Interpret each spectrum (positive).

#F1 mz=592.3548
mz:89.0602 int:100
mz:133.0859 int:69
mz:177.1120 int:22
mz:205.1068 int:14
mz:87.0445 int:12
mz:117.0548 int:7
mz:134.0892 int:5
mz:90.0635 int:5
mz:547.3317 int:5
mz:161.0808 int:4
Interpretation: C25H54NO14+; most likely C25H50O14 as [M+NH4]+. No structure assigned. It comes off at 2.7 min.
Possible structures for C25H50O14 [M+NH4]+ (probability): O=C(O)CCOCCOCCOCCOCCOCCOCCOCCOCCOCCOCCOCCO, p=0.13; O=COCCOCCOCCOCCOCCOCCOCCOCCOCCOCCOCCOCCO (in silico), p=0.12; COC(=O)COCCOCCOCCOCCOCCOCCOCCOCCOCCOCCOCCO, p=0.09; something else, p=0.66
Peak formulas, by exact mass: 547.3317 = C24H51O13+; 205.1068 = C9H17O5+; 161.0808 = C7H13O4+; 117.0548 = C5H9O3+; 89.0602 = C4H9O2+; 87.0445 = C4H7O2+

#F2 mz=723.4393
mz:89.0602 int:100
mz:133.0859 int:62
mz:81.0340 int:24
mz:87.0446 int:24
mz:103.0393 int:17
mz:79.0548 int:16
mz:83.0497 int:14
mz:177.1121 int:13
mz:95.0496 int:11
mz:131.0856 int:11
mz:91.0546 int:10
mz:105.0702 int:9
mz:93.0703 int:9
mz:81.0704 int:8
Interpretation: [M+H]+ of C32H66O17, probably HO-PEG16-OH, OCCOCCOCCOCCOCCOCCOCCOCCOCCOCCOCCOCCOCCOCCOCCOCCO. A better scan would help confirm this. It comes off at 2.7 min.
Possible structures for C32H66O17 [M+H]+ (probability): HO-PEG16-OH, OCCOCCOCCOCCOCCOCCOCCOCCOCCOCCOCCOCCOCCOCCOCCOCCO, p=0.85; something else, p=0.15
Peak formulas, by exact mass: 131.0856 = C10H11+; 105.0702 = C8H9+; 103.0393 = C4H7O3+; 95.0496 = C6H7O+; 93.0703 = C7H9+; 91.0546 = C7H7+; 89.0602 = C4H9O2+; 87.0446 = C4H7O2+; 83.0497 = C5H7O+; 81.0704 = C6H9+; 81.0340 = C5H5O+; 79.0548 = C6H7+

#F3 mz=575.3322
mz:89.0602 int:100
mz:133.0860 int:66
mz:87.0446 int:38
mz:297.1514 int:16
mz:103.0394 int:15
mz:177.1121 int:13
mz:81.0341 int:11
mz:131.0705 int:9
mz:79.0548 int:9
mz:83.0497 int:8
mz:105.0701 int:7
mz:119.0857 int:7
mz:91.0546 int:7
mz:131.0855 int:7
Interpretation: Best ion formula, uncertain: C25H51O14+. This ion alone may not settle the call. It comes off at 2.7 min.
Peak formulas, by exact mass: 297.1514 = C19H21O3+; 131.0855 = C10H11+; 131.0705 = C6H11O3+; 119.0857 = C9H11+; 105.0701 = C8H9+; 103.0394 = C4H7O3+; 91.0546 = C7H7+; 89.0602 = C4H9O2+; 87.0446 = C4H7O2+; 83.0497 = C5H7O+; 81.0341 = C5H5O+; 79.0548 = C6H7+

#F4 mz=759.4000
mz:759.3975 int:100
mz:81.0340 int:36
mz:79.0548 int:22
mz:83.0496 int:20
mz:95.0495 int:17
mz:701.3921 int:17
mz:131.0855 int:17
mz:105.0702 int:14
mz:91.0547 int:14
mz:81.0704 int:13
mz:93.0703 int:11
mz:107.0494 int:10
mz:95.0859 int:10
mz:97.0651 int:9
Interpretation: Small ions: 81.0704 C6H9+, 79.0548 C6H7+. Formula: undetermined. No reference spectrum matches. It comes off at 2.7 min.

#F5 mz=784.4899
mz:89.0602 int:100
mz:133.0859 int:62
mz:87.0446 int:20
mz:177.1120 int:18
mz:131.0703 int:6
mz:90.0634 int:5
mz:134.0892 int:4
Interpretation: [M+NH4]+ of C34H70O18, probably HO-PEG17-OH, OCCOCCOCCOCCOCCOCCOCCOCCOCCOCCOCCOCCOCCOCCOCCOCCOCCO. Class: Organooxygen compounds. It comes off at 2.7 min.
Possible structures for C34H70O18 [M+NH4]+ (probability): HO-PEG17-OH, OCCOCCOCCOCCOCCOCCOCCOCCOCCOCCOCCOCCOCCOCCOCCOCCOCCO, p=0.87; something else, p=0.13
Peak formulas, by exact mass: 131.0703 = C6H11O3+; 89.0602 = C4H9O2+; 87.0446 = C4H7O2+

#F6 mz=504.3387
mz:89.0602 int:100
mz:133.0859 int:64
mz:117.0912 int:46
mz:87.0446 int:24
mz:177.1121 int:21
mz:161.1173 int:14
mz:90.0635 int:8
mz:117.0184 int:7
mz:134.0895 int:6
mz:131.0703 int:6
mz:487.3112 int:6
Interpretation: Tentatively CCOCCOCCOCCOCCOCCOCCOCCOCCOCCOCCO (C22H46O11, [M+NH4]+). It comes off at 2.7 min.
Possible structures for C22H46O11 [M+NH4]+ (probability): CCOCCOCCOCCOCCOCCOCCOCCOCCOCCOCCO, p=0.58; something else, p=0.42
Peak formulas, by exact mass: 487.3112 = C22H47O11+; 161.1173 = C8H17O3+; 131.0703 = C6H11O3+; 117.0912 = C6H13O2+; 117.0184 = C4H5O4+; 89.0602 = C4H9O2+; 87.0446 = C4H7O2+

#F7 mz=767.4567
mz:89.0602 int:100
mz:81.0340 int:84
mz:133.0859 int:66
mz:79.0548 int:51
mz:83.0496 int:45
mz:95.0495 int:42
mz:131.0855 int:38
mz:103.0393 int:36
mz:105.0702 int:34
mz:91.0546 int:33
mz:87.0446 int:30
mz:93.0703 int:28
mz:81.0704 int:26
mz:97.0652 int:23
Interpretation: Small ions: 89.0602 C4H9O2+, 87.0446 C4H7O2+, 81.0704 C6H9+, 79.0548 C6H7+. Formula: undetermined. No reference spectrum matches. It comes off at 2.7 min.

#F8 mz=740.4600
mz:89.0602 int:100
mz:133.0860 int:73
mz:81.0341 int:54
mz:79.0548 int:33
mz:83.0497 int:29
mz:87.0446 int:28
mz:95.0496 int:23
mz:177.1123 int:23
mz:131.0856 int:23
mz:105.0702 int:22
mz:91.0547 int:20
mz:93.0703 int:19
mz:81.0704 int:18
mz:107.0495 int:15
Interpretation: [M+NH4]+ of C32H66O17; probably HO-PEG16-OH, OCCOCCOCCOCCOCCOCCOCCOCCOCCOCCOCCOCCOCCOCCOCCOCCO or a near isomer. It comes off at 2.7 min.
Possible structures for C32H66O17 [M+NH4]+ (probability): HO-PEG16-OH, OCCOCCOCCOCCOCCOCCOCCOCCOCCOCCOCCOCCOCCOCCOCCOCCO, p=0.27; something else, p=0.73
Peak formulas, by exact mass: 131.0856 = C10H11+; 107.0495 = C7H7O+; 105.0702 = C8H9+; 95.0496 = C6H7O+; 93.0703 = C7H9+; 91.0547 = C7H7+; 89.0602 = C4H9O2+; 87.0446 = C4H7O2+; 83.0497 = C5H7O+; 81.0704 = C6H9+; 81.0341 = C5H5O+; 79.0548 = C6H7+

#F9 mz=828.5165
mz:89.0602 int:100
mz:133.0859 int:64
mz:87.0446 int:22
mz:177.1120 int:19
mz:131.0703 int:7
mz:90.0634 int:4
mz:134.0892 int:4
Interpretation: [M+NH4]+ of C36H74O19, probably OCCOCCOCCOCCOCCOCCOCCOCCOCCOCCOCCOCCOCCOCCOCCOCCOCCOCCO. It comes off at 2.7 min.
Possible structures for C36H74O19 [M+NH4]+ (probability): OCCOCCOCCOCCOCCOCCOCCOCCOCCOCCOCCOCCOCCOCCOCCOCCOCCOCCO, p=0.70; something else, p=0.30
Peak formulas, by exact mass: 131.0703 = C6H11O3+; 89.0602 = C4H9O2+; 87.0446 = C4H7O2+

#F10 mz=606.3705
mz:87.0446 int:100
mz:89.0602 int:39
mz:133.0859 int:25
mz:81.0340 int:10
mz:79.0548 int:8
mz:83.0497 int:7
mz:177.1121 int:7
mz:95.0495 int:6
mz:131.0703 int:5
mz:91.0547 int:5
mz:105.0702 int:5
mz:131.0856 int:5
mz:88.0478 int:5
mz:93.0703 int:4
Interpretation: C26H56NO14+; most likely C26H52O14 as [M+NH4]+. No structure assigned. A better scan would help confirm this. It comes off at 2.8 min.
Possible structures for C26H52O14 [M+NH4]+ (probability): CCOC(=O)COCCOCCOCCOCCOCCOCCOCCOCCOCCOCCOCCO (in silico), p=0.08; COC(=O)CCOCCOCCOCCOCCOCCOCCOCCOCCOCCOCCOCCO, p=0.04; something else, p=0.88
Peak formulas, by exact mass: 131.0856 = C10H11+; 131.0703 = C6H11O3+; 105.0702 = C8H9+; 95.0495 = C6H7O+; 93.0703 = C7H9+; 91.0547 = C7H7+; 89.0602 = C4H9O2+; 87.0446 = C4H7O2+; 83.0497 = C5H7O+; 81.0340 = C5H5O+; 79.0548 = C6H7+

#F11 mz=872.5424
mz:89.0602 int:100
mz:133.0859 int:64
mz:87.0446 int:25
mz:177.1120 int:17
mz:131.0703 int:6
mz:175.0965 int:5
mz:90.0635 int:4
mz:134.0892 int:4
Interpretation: [M+NH4]+ of C38H78O20, probably OCCOCCOCCOCCOCCOCCOCCOCCOCCOCCOCCOCCOCCOCCOCCOCCOCCOCCOCCO. It comes off at 2.8 min.
Possible structures for C38H78O20 [M+NH4]+ (probability): OCCOCCOCCOCCOCCOCCOCCOCCOCCOCCOCCOCCOCCOCCOCCOCCOCCOCCOCCO, p=0.73; something else, p=0.27
Peak formulas, by exact mass: 175.0965 = C8H15O4+; 131.0703 = C6H11O3+; 89.0602 = C4H9O2+; 87.0446 = C4H7O2+

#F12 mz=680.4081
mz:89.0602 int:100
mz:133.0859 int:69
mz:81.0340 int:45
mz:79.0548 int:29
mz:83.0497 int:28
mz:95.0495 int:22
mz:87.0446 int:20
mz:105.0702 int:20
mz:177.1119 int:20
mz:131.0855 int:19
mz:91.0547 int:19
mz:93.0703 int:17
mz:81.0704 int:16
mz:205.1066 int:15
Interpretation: Small ions: 89.0602 C4H9O2+, 87.0446 C4H7O2+, 81.0704 C6H9+, 79.0548 C6H7+. Formula: undetermined. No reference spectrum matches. It comes off at 2.8 min.

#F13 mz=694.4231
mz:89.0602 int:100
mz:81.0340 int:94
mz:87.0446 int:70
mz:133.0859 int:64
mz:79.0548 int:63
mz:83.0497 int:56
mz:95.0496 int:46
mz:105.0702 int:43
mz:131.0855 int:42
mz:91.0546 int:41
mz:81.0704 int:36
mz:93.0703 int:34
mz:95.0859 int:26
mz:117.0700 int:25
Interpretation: C30H64NO16+; most likely C30H60O16 as [M+NH4]+. No structure assigned. It comes off at 2.8 min.
Possible structures for C30H60O16 [M+NH4]+ (probability): CC(=O)OCCOCCOCCOCCOCCOCCOCCOCCOCCOCCOCCOCCOCCOCCO (in silico), p=0.18; something else, p=0.82
Peak formulas, by exact mass: 131.0855 = C10H11+; 117.0700 = C9H9+; 105.0702 = C8H9+; 95.0859 = C7H11+; 95.0496 = C6H7O+; 93.0703 = C7H9+; 91.0546 = C7H7+; 89.0602 = C4H9O2+; 87.0446 = C4H7O2+; 83.0497 = C5H7O+; 81.0704 = C6H9+; 81.0340 = C5H5O+; 79.0548 = C6H7+

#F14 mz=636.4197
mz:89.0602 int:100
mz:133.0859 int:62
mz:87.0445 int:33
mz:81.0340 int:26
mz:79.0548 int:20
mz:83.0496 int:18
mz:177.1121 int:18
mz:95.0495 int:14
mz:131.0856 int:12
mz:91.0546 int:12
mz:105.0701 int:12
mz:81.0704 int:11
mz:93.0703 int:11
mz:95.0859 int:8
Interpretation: C28H62NO14+; most likely C28H58O14 as [M+NH4]+. No structure assigned. It comes off at 2.8 min.
Possible structures for C28H58O14 [M+NH4]+ (probability): CCOCCOCCOCCOCCOCCOCCOCCOCCOCCOCCOCCOCCOCCO, p=0.11; OCCOCCOCCOCCOCCOCCOCCCCOCCOCCOCCOCCOCCOCCO (in silico), p=0.05; something else, p=0.84
Peak formulas, by exact mass: 131.0856 = C10H11+; 105.0701 = C8H9+; 95.0859 = C7H11+; 95.0495 = C6H7O+; 93.0703 = C7H9+; 91.0546 = C7H7+; 89.0602 = C4H9O2+; 87.0445 = C4H7O2+; 83.0496 = C5H7O+; 81.0704 = C6H9+; 81.0340 = C5H5O+; 79.0548 = C6H7+

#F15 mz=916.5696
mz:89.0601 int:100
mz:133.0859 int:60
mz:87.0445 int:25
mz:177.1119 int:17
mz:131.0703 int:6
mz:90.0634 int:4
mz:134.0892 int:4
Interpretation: [M+NH4]+ of C40H82O21, probably OCCOCCOCCOCCOCCOCCOCCOCCOCCOCCOCCOCCOCCOCCOCCOCCOCCOCCOCCOCCO. It comes off at 2.8 min.
Possible structures for C40H82O21 [M+NH4]+ (probability): OCCOCCOCCOCCOCCOCCOCCOCCOCCOCCOCCOCCOCCOCCOCCOCCOCCOCCOCCOCCO, p=0.77; something else, p=0.23
Peak formulas, by exact mass: 131.0703 = C6H11O3+; 89.0601 = C4H9O2+; 87.0445 = C4H7O2+

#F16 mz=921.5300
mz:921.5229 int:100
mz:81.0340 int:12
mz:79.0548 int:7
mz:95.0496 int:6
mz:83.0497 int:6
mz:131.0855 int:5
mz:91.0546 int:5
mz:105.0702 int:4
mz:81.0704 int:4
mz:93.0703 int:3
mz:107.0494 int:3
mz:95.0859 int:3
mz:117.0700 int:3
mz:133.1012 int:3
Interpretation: Tentatively OCCOCCOCCOCCOCCOCCOCCOCCOCCOCCOCCOCCOCCOCCOCCOCCOCCOCCOCCOCCO (C40H82O21, [M+Na]+). This ion alone may not settle the call. It comes off at 2.8 min.
Peak formulas, by exact mass: 921.5229 = C40H82NaO21+ precursor; 131.0855 = C10H11+; 117.0700 = C9H9+; 107.0494 = C7H7O+; 105.0702 = C8H9+; 95.0859 = C7H11+; 95.0496 = C6H7O+; 93.0703 = C7H9+; 91.0546 = C7H7+; 83.0497 = C5H7O+; 81.0704 = C6H9+; 81.0340 = C5H5O+; 79.0548 = C6H7+

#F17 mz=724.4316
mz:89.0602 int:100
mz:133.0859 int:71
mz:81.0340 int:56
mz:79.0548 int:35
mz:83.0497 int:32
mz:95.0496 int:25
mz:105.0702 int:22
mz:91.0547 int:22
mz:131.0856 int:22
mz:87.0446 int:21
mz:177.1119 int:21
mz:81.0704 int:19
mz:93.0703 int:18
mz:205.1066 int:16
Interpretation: C31H66NO17+; most likely C31H62O17 as [M+NH4]+. No structure assigned. A better scan would help confirm this. It comes off at 2.8 min.
Possible structures for C31H62O17 [M+NH4]+ (probability): O=C(O)CCOCCOCCOCCOCCOCCOCCOCCOCCOCCOCCOCCOCCOCCOCCO, p=0.22; COC(=O)COCCOCCOCCOCCOCCOCCOCCOCCOCCOCCOCCOCCOCCOCCO, p=0.14; something else, p=0.64
Peak formulas, by exact mass: 205.1066 = C9H17O5+; 131.0856 = C10H11+; 105.0702 = C8H9+; 95.0496 = C6H7O+; 93.0703 = C7H9+; 91.0547 = C7H7+; 89.0602 = C4H9O2+; 87.0446 = C4H7O2+; 83.0497 = C5H7O+; 81.0704 = C6H9+; 81.0340 = C5H5O+; 79.0548 = C6H7+

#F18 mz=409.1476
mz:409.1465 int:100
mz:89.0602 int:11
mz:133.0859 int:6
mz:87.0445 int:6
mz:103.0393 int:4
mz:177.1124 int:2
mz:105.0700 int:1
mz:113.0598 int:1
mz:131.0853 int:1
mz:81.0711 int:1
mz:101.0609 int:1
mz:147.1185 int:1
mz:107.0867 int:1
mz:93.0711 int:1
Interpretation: Small ions: 107.0867 C8H11+, 93.0711 C7H9+, 89.0602 C4H9O2+, 87.0445 C4H7O2+, 81.0711 C6H9+. Ranked ion formulas (unconfirmed): C20H25O9+ 0.38. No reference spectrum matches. It comes off at 2.9 min.

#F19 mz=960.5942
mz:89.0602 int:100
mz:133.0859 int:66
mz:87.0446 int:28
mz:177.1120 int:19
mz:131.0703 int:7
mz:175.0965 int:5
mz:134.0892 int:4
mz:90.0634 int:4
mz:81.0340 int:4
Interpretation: [M+NH4]+ of C42H86O22, probably OCCOCCOCCOCCOCCOCCOCCOCCOCCOCCOCCOCCOCCOCCOCCOCCOCCOCCOCCOCCOCCO. A better scan would help confirm this. It comes off at 2.9 min.
Possible structures for C42H86O22 [M+NH4]+ (probability): OCCOCCOCCOCCOCCOCCOCCOCCOCCOCCOCCOCCOCCOCCOCCOCCOCCOCCOCCOCCOCCO, p=0.70; something else, p=0.30
Peak formulas, by exact mass: 175.0965 = C8H15O4+; 131.0703 = C6H11O3+; 89.0602 = C4H9O2+; 87.0446 = C4H7O2+; 81.0340 = C5H5O+

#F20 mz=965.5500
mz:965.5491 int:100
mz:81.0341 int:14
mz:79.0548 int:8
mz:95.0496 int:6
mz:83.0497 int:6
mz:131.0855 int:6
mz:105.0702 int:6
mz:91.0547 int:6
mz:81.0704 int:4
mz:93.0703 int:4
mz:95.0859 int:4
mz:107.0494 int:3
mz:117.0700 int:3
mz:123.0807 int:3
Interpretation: Tentatively OCCOCCOCCOCCOCCOCCOCCOCCOCCOCCOCCOCCOCCOCCOCCOCCOCCOCCOCCOCCOCCO (C42H86O22, [M+Na]+). This ion alone may not settle the call. It comes off at 2.9 min.
Peak formulas, by exact mass: 965.5491 = C42H86NaO22+ precursor; 131.0855 = C10H11+; 123.0807 = C8H11O+; 117.0700 = C9H9+; 107.0494 = C7H7O+; 105.0702 = C8H9+; 95.0859 = C7H11+; 95.0496 = C6H7O+; 93.0703 = C7H9+; 91.0547 = C7H7+; 83.0497 = C5H7O+; 81.0704 = C6H9+; 81.0341 = C5H5O+; 79.0548 = C6H7+

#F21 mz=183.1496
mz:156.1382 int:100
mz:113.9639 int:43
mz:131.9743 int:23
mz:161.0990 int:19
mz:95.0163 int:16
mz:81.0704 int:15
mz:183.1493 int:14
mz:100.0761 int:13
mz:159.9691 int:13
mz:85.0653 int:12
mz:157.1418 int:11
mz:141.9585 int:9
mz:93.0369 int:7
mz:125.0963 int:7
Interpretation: C10H19N2O+; most likely C10H18N2O as [M+H]+. No structure assigned. A better scan would help confirm this. It comes off at 2.9 min.
Peak formulas, by exact mass: 183.1493 = C10H19N2O+ precursor; 156.1382 = C9H18NO+; 125.0963 = C8H13O+; 100.0761 = C5H10NO+; 85.0653 = C5H9O+; 81.0704 = C6H9+

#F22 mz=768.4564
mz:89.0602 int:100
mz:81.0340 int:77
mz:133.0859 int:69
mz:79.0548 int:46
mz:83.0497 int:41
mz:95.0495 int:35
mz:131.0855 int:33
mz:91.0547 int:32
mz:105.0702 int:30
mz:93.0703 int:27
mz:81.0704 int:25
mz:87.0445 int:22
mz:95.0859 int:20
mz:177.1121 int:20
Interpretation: C33H70NO18+; most likely C33H66O18 as [M+NH4]+. No structure assigned. A better scan would help confirm this. It comes off at 2.9 min.
Possible structures for C33H66O18 [M+NH4]+ (probability): O=C(O)CCOCCOCCOCCOCCOCCOCCOCCOCCOCCOCCOCCOCCOCCOCCOCCO, p=0.13; COC(=O)COCCOCCOCCOCCOCCOCCOCCOCCOCCOCCOCCOCCOCCOCCOCCO, p=0.10; something else, p=0.77
Peak formulas, by exact mass: 131.0855 = C10H11+; 105.0702 = C8H9+; 95.0859 = C7H11+; 95.0495 = C6H7O+; 93.0703 = C7H9+; 91.0547 = C7H7+; 89.0602 = C4H9O2+; 87.0445 = C4H7O2+; 83.0497 = C5H7O+; 81.0704 = C6H9+; 81.0340 = C5H5O+; 79.0548 = C6H7+

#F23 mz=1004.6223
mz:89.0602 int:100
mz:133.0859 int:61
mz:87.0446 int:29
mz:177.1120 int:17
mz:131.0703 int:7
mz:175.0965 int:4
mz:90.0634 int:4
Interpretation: [M+NH4]+ of C44H90O23, probably OCCOCCOCCOCCOCCOCCOCCOCCOCCOCCOCCOCCOCCOCCOCCOCCOCCOCCOCCOCCOCCOCCO. Class: Organooxygen compounds. It comes off at 2.9 min.
Possible structures for C44H90O23 [M+NH4]+ (probability): OCCOCCOCCOCCOCCOCCOCCOCCOCCOCCOCCOCCOCCOCCOCCOCCOCCOCCOCCOCCOCCOCCO, p=0.74; something else, p=0.26
Peak formulas, by exact mass: 175.0965 = C8H15O4+; 131.0703 = C6H11O3+; 89.0602 = C4H9O2+; 87.0446 = C4H7O2+

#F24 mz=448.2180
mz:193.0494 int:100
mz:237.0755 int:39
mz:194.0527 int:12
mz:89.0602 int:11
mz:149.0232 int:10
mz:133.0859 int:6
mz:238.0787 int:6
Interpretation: Tentatively O=C(OCCOCCOCCO)c1ccc(C(=O)OCCOCCOCCO)cc1 or a related isomer (C20H30O10, [M+NH4]+). Class: Benzene and substituted derivatives. It comes off at 2.9 min.
Possible structures for C20H30O10 [M+NH4]+ (probability): O=C(OCCOCCOCCO)c1ccc(C(=O)OCCOCCOCCO)cc1, p=0.18; O=C(OCCOCCOCCO)c1ccccc1C(=O)OCCOCCOCCO, p=0.15; something else, p=0.67
Peak formulas, by exact mass: 237.0755 = C12H13O5+; 193.0494 = C10H9O4+; 149.0232 = C8H5O3+; 89.0602 = C4H9O2+

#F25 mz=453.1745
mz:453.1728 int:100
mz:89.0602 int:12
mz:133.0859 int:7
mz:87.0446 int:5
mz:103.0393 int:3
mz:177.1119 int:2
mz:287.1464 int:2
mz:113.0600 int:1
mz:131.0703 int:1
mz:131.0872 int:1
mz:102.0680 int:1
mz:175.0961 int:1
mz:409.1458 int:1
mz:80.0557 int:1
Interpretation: Tentatively O=C(OCCOCCOCCO)c1ccc(C(=O)OCCOCCOCCO)cc1 or a related isomer (C20H30O10, [M+Na]+). Class: Benzene and substituted derivatives. This ion alone may not settle the call. It comes off at 2.9 min.
Peak formulas, by exact mass: 453.1728 = C20H30NaO10+ precursor; 175.0961 = C8H15O4+; 131.0872 = C10H11+; 131.0703 = C6H11O3+; 113.0600 = C6H9O2+; 103.0393 = C4H7O3+; 89.0602 = C4H9O2+; 87.0446 = C4H7O2+

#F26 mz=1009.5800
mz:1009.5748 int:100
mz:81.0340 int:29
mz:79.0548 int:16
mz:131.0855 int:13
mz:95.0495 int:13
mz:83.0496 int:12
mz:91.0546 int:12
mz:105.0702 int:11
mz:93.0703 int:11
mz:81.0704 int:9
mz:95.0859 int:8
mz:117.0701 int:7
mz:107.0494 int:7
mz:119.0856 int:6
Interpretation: [M+Na]+ of C44H90O23, probably OCCOCCOCCOCCOCCOCCOCCOCCOCCOCCOCCOCCOCCOCCOCCOCCOCCOCCOCCOCCOCCOCCO. Class: Organooxygen compounds. This ion alone may not settle the call. It comes off at 2.9 min.
Peak formulas, by exact mass: 1009.5748 = C44H90NaO23+ precursor; 131.0855 = C10H11+; 119.0856 = C9H11+; 117.0701 = C9H9+; 107.0494 = C7H7O+; 105.0702 = C8H9+; 95.0859 = C7H11+; 95.0495 = C6H7O+; 93.0703 = C7H9+; 91.0546 = C7H7+; 83.0496 = C5H7O+; 81.0704 = C6H9+; 81.0340 = C5H5O+; 79.0548 = C6H7+

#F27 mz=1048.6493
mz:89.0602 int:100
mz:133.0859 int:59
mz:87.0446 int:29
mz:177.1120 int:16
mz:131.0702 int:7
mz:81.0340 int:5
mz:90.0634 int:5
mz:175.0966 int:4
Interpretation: Tentatively OCCOCCOCCOCCOCCOCCOCCOCCOCCOCCOCCOCCOCCOCCOCCOCCOCCOCCOCCOCCOCCOCCOCCO (C46H94O24, [M+NH4]+). It comes off at 3.0 min.
Possible structures for C46H94O24 [M+NH4]+ (probability): OCCOCCOCCOCCOCCOCCOCCOCCOCCOCCOCCOCCOCCOCCOCCOCCOCCOCCOCCOCCOCCOCCOCCO, p=0.66; something else, p=0.34
Peak formulas, by exact mass: 175.0966 = C8H15O4+; 131.0702 = C6H11O3+; 89.0602 = C4H9O2+; 87.0446 = C4H7O2+; 81.0340 = C5H5O+

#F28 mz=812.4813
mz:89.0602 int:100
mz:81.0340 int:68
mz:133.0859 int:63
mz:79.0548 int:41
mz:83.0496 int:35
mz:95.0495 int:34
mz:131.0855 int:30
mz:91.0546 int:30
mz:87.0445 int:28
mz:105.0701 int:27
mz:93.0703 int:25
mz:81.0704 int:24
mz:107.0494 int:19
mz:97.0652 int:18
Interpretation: Small ions: 89.0602 C4H9O2+, 87.0445 C4H7O2+, 81.0704 C6H9+, 79.0548 C6H7+. Formula: undetermined. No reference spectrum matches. It comes off at 3.0 min.

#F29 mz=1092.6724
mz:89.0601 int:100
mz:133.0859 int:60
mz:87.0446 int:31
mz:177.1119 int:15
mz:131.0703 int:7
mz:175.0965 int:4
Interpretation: [M+NH4]+ of C48H98O25, probably OCCOCCOCCOCCOCCOCCOCCOCCOCCOCCOCCOCCOCCOCCOCCOCCOCCOCCOCCOCCOCCOCCOCCOCCO. It comes off at 3.0 min.
Possible structures for C48H98O25 [M+NH4]+ (probability): OCCOCCOCCOCCOCCOCCOCCOCCOCCOCCOCCOCCOCCOCCOCCOCCOCCOCCOCCOCCOCCOCCOCCOCCO, p=0.70; something else, p=0.30
Peak formulas, by exact mass: 175.0965 = C8H15O4+; 131.0703 = C6H11O3+; 89.0601 = C4H9O2+; 87.0446 = C4H7O2+

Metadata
Source: Homo sapiens
Instrument: Q Exactive
Preparation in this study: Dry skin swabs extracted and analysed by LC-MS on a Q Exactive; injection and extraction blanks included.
Material: skin swab, left hip (dry swab)
Clinical group: post rupture
Time: 6 days since placement
Data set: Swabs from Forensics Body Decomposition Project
